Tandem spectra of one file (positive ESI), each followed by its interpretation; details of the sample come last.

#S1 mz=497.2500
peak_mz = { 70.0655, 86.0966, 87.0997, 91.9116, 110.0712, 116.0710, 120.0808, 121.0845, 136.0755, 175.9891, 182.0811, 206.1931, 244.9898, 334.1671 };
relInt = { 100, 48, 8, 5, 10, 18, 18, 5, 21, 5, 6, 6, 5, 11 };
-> Low-mass fragments fit 136.0755 C8H10NO+, 120.0808 C8H10N+, 116.0710 C5H10NO2+, 110.0712 C5H8N3+, 86.0966 C5H12N+, 70.0655 C4H8N+. Retention 186 s.

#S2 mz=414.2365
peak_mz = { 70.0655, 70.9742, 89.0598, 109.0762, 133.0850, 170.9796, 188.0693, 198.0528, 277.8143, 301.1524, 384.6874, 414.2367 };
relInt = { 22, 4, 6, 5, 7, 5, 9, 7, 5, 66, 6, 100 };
annotation = ["C4H8N+", "NaO3+", "", "C6H9N2+", "", "", "C9H11NNaO2+", "C10H9NNaO2+", "", "C15H22N2NaO3+", "", "C21H33N3NaO4+ precursor"]
-> Best ion formula, uncertain: C21H33N3NaO4+. Estimated probability 0.66. Retention 209 s.

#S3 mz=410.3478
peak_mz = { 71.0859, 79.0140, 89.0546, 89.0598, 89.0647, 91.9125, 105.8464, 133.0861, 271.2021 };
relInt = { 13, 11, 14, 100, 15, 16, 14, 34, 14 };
annotation = ["C5H11+", "", "", "", "", "", "", "", ""]
-> Best ion formula, uncertain: C21H48NO6+. Estimated probability 0.57. Retention 405 s.
Structure candidates for C21H44O6 [M+NH4]+, most likely first: 0.27 2-[2-[2-[2-(2-undecoxyethoxy)ethoxy]ethoxy]ethoxy]ethanol, CCCCCCCCCCCOCCOCCOCCOCCOCCO; 0.73 not listed

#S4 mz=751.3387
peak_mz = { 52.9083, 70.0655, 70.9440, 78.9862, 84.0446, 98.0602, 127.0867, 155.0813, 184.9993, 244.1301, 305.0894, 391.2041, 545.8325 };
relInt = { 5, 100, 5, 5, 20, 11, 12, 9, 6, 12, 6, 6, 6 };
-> Low-mass fragments fit 155.0813 C7H11N2O2+, 127.0867 C6H11N2O+, 98.0602 C5H8NO+, 84.0446 C4H6NO+, 70.0655 C4H8N+. Retention 138 s.

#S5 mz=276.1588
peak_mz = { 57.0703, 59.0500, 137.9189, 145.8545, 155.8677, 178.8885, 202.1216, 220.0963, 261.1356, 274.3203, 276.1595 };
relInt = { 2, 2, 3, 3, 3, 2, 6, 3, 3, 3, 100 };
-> Best ion formula, uncertain: C16H22NO3+. This scan alone may not settle the call. Retention 365 s.

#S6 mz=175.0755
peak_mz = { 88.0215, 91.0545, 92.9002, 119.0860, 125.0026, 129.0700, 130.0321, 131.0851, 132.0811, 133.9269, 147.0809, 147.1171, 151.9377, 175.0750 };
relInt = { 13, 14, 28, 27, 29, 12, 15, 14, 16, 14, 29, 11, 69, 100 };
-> Best ion formula, uncertain: C11H11O2+. Retention 749 s.

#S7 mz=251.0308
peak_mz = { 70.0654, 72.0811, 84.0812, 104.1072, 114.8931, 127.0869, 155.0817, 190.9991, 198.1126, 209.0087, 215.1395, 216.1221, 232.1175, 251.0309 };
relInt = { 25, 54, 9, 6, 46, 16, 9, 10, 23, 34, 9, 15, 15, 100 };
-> Unknown. Retention 15 s.

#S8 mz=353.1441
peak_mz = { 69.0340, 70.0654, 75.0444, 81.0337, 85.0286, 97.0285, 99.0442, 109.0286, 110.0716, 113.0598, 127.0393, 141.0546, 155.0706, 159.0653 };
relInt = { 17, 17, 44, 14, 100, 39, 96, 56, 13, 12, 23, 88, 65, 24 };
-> Low-mass fragments fit 159.0653 C7H11O4+, 155.0706 C8H11O3+, 141.0546 C7H9O3+, 127.0393 C6H7O3+, 113.0598 C6H9O2+, 110.0716 C5H8N3+, 109.0286 C6H5O2+, 99.0442 C5H7O2+, 97.0285 C5H5O2+, 85.0286 C4H5O2+, 81.0337 C5H5O+, 75.0444 C3H7O2+, 70.0654 C4H8N+, 69.0340 C4H5O+. Retention 277 s.

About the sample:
Organism: Homo sapiens
Mass spectrometer: Q Exactive
Preparation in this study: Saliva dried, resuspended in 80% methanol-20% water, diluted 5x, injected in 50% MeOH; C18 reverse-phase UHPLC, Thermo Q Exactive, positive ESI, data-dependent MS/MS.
Material: saliva
Extract: 80% methanol
Time: 19:00 h
Dataset: SEED - Saliva Dataset
Keywords: saliva, human, SEED
